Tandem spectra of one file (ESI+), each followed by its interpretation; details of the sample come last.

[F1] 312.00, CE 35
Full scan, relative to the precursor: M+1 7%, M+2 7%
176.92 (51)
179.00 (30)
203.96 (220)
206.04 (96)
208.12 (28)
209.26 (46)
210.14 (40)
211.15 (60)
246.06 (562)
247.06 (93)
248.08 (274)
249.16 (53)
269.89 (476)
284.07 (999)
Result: Reads as inorganic or metal-containing ion. This scan alone may not settle the call. Confidence 0.78. Elutes at 55.3 min.

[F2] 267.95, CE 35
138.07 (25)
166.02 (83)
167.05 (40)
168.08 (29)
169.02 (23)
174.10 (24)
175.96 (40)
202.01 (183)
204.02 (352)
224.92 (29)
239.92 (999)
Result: Reads as inorganic or metal-containing ion. Confidence 0.80. Elutes at 55.4 min.

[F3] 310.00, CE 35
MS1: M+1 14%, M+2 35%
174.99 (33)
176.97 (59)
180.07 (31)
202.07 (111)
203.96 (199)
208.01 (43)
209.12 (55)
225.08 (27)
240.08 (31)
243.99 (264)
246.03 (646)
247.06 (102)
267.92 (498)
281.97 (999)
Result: Reads as inorganic or metal-containing ion. This scan alone may not settle the call. Confidence 0.78. Elutes at 55.4 min.

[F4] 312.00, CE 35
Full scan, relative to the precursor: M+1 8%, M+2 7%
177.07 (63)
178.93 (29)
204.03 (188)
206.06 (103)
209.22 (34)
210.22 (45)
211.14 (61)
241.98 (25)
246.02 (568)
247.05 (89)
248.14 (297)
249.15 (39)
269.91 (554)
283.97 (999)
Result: Reads as inorganic or metal-containing ion. This scan alone may not settle the call. Confidence 0.78. Elutes at 55.4 min.

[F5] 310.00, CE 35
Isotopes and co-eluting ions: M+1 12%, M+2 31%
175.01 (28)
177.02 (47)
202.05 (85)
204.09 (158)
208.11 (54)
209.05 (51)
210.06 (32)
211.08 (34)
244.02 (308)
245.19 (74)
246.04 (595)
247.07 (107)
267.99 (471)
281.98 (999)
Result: Reads as inorganic or metal-containing ion. This scan alone may not settle the call. Confidence 0.78. Elutes at 55.4 min.

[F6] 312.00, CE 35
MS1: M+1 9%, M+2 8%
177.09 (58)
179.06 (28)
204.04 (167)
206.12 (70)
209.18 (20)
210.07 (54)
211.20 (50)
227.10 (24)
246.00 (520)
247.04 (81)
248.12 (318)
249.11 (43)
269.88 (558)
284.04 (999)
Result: Reads as inorganic or metal-containing ion. This scan alone may not settle the call. Confidence 0.78. Elutes at 55.4 min.

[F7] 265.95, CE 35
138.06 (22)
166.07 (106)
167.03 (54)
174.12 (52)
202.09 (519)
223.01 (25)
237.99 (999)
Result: Reads as inorganic or metal-containing ion. This scan alone may not settle the call. Confidence 0.78. Elutes at 55.4 min.

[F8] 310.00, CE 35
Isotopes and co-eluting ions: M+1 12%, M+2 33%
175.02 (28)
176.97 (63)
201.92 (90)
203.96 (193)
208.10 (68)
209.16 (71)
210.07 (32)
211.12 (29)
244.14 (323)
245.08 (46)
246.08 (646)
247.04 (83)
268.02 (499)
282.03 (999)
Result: Reads as inorganic or metal-containing ion. This scan alone may not settle the call. Confidence 0.78. Elutes at 55.4 min.

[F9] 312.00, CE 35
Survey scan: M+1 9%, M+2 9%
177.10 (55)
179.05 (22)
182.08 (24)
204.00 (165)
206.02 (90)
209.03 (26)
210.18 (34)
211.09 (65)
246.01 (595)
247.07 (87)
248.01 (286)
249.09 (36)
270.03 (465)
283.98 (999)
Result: Reads as inorganic or metal-containing ion. This scan alone may not settle the call. Confidence 0.78. Elutes at 55.4 min.

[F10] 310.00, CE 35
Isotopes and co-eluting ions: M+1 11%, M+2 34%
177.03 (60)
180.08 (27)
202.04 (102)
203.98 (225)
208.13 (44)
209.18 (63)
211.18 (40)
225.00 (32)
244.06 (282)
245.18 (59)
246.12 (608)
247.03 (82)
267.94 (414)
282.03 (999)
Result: Reads as inorganic or metal-containing ion. This scan alone may not settle the call. Confidence 0.78. Elutes at 55.4 min.

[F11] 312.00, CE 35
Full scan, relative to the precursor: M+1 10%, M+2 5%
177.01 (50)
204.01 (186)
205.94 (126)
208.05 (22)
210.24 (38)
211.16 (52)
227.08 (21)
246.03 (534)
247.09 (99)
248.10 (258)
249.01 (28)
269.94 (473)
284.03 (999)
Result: Reads as inorganic or metal-containing ion. This scan alone may not settle the call. Confidence 0.78. Elutes at 55.4 min.

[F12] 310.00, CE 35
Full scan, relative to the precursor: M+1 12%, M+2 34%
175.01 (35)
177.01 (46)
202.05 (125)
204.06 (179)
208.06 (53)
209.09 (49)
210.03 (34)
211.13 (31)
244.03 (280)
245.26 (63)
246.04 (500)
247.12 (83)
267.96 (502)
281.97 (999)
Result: Reads as inorganic or metal-containing ion. This scan alone may not settle the call. Confidence 0.78. Elutes at 55.5 min.

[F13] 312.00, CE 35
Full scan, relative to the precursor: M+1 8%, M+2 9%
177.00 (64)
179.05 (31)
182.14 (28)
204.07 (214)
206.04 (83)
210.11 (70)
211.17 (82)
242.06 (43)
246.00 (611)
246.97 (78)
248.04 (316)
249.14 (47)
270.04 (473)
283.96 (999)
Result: Reads as inorganic or metal-containing ion. This scan alone may not settle the call. Confidence 0.78. Elutes at 55.5 min.

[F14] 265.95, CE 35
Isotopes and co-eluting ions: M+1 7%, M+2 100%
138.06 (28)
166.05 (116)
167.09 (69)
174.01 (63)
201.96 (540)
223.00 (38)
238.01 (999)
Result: Reads as inorganic or metal-containing ion. This scan alone may not settle the call. Confidence 0.78. Elutes at 55.5 min.

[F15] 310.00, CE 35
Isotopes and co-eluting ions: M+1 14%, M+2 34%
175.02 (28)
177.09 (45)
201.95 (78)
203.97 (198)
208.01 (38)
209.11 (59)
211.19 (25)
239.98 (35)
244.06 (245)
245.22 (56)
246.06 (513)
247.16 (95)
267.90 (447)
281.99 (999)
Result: Reads as inorganic or metal-containing ion. This scan alone may not settle the call. Confidence 0.78. Elutes at 55.5 min.

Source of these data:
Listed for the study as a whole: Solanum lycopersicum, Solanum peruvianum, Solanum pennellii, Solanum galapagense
Acquired on: LTQ-FT (Thermo Fisher Scientific)
This injection: cultivar: LA3858; organism: Solanum peruvianum; tissue: fruit
Title: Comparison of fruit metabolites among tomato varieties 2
